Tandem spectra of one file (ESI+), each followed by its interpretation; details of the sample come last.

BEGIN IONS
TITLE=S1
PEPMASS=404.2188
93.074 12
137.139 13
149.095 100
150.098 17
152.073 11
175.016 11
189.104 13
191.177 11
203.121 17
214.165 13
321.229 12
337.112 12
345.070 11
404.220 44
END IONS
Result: The ion is C24H31NNaO3+. This ion alone may not settle the call. Much of the strong signal is not assigned to this ion. Retention 10.8 min.

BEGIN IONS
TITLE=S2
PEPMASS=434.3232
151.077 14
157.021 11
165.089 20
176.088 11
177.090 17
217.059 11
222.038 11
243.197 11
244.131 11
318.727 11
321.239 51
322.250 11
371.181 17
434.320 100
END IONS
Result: Unknown. Retention 10.8 min.

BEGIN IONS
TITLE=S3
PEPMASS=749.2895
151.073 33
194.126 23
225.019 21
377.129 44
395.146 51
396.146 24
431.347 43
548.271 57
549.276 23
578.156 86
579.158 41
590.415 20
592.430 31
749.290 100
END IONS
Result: Likely formula C42H46O11 ([M+Na]+, ion C42H46NaO11+). Likely class: Coumarins and derivatives. This scan alone may not settle the call. Retention 10.9 min.
Candidates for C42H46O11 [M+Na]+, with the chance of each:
  CC(=CCOc1c2c(cc3occc13)OC1(C=C2)OC(CCC(C)=CCOc2c3ccoc3cc3oc(=O)ccc23)C(C)(C)O1)CCC(O)C(C)(C)O, p=0.27
  Paradisin A, CC(=CCOc1c2ccoc2cc2oc(=O)ccc12)CCC(OC(C)(C)C(O)CCC(C)=CCOc1c2ccoc2cc2oc(=O)ccc12)C(C)(C)O, p=0.13
  CC(=CCOc1c2c(cc3ccoc13)OC1(C=C2)OC(CCC(C)=CCOc2c3ccoc3cc3oc(=O)ccc23)C(C)(C)O1)CCC(O)C(C)(C)O, p=0.03
  other, p=0.57
Fragment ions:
  749.290 C42H46NaO11+ (precursor)
  151.073 C7H12NaO2+

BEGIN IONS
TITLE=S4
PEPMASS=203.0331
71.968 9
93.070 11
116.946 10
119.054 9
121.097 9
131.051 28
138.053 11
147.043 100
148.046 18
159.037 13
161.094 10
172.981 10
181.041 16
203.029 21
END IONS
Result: The ion is C11H7O4+. Retention 11.0 min.

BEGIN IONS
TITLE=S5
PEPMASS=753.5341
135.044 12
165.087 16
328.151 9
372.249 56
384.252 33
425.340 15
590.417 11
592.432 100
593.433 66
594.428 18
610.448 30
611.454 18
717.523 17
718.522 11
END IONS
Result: Formula candidates: C38H78N2O10P+, score 0.15; C45H73N2O7+, score 0.10. Retention 11.0 min.

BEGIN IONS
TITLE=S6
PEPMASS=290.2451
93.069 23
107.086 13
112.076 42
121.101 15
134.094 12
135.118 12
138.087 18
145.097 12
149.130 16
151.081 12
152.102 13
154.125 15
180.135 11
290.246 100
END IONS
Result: Small ions: 121.101 C9H13+, 93.069 C7H9+. Retention 11.1 min.

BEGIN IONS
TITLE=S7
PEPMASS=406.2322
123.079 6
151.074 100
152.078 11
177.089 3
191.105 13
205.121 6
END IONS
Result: Formula candidates: C21H32N3O5+, score 0.11. Retention 11.1 min.

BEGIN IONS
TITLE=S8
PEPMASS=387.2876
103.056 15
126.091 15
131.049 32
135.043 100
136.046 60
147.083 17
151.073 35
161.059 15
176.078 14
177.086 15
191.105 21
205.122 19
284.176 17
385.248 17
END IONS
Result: Tentative composition C25H39O3+. This scan alone may not settle the call. Much of the strong signal is not assigned to this ion. Retention 11.1 min.

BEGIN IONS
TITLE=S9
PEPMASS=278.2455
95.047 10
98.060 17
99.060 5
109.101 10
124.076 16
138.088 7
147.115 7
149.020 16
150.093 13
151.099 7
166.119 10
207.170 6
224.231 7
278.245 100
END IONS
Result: Tentative composition C16H33NNaO+. This ion alone may not settle the call. Retention 11.3 min.

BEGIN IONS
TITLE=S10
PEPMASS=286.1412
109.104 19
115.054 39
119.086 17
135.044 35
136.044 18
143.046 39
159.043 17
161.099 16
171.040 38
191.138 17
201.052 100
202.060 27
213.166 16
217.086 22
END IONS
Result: Tentative composition C17H20NO3+. Much of the strong signal is not assigned to this ion. Retention 11.4 min.

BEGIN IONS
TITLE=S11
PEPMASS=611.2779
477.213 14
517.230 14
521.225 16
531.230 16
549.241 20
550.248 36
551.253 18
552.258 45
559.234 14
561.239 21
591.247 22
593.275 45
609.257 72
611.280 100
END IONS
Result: Losses from the precursor: C2H4O2 to 551.253. Retention 11.8 min.

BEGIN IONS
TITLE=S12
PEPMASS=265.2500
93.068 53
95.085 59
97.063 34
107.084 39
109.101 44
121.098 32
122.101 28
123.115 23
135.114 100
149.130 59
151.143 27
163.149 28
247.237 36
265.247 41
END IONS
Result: Formula candidates: C16H34NaO+, score 0.10. Retention 12.0 min.

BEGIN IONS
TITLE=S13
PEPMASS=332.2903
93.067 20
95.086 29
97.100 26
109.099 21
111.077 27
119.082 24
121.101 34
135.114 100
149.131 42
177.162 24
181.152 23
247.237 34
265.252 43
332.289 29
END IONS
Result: Small ions: 121.101 C9H13+, 97.100 C7H13+, 95.086 C7H11+. Retention 12.1 min.

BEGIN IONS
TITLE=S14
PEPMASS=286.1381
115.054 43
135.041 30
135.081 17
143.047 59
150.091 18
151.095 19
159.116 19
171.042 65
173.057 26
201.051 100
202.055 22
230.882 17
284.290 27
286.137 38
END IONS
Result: Small ions: 159.116 C12H15+, 115.054 C9H7+. Retention 12.5 min.

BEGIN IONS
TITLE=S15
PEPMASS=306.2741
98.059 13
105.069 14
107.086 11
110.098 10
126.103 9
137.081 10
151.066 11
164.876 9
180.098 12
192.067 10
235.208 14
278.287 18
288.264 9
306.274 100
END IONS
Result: Tentative composition C18H37NNaO+. This ion alone may not settle the call. Retention 12.5 min.

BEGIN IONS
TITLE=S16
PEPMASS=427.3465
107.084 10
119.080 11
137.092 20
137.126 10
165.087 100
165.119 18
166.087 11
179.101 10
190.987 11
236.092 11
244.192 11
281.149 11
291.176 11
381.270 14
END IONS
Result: Small ions: 119.080 C4H11N2O2+. Retention 13.2 min.

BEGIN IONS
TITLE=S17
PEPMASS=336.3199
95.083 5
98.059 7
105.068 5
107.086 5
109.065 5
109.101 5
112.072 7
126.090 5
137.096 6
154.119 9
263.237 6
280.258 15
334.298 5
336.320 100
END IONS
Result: Losses from the precursor: C4H8 to 280.258. Small ions: 109.101 C8H13+, 107.086 C8H11+. Retention 13.3 min.

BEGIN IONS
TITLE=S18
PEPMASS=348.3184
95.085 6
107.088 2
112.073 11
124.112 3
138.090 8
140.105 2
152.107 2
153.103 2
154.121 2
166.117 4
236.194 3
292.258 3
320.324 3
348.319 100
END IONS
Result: Losses from the precursor: CO to 320.324. Small ions: 124.112 C8H14N+. Retention 13.4 min.

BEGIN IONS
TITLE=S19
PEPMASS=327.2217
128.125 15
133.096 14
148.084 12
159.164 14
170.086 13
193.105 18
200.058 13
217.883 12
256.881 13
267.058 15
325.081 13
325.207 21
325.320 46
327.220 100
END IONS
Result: Small ions: 133.096 C5H13N2O2+. Retention 13.5 min.

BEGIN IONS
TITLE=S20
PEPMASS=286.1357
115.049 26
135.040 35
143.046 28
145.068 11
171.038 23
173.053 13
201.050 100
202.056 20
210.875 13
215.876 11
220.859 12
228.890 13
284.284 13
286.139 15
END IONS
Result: Small ions: 171.038 C6H7N2O4+, 115.049 C4H7N2O2+. Retention 13.8 min.

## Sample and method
Listed for the study as a whole: Homo sapiens, Rattus norvegicus
MS platform: maXis
Preparation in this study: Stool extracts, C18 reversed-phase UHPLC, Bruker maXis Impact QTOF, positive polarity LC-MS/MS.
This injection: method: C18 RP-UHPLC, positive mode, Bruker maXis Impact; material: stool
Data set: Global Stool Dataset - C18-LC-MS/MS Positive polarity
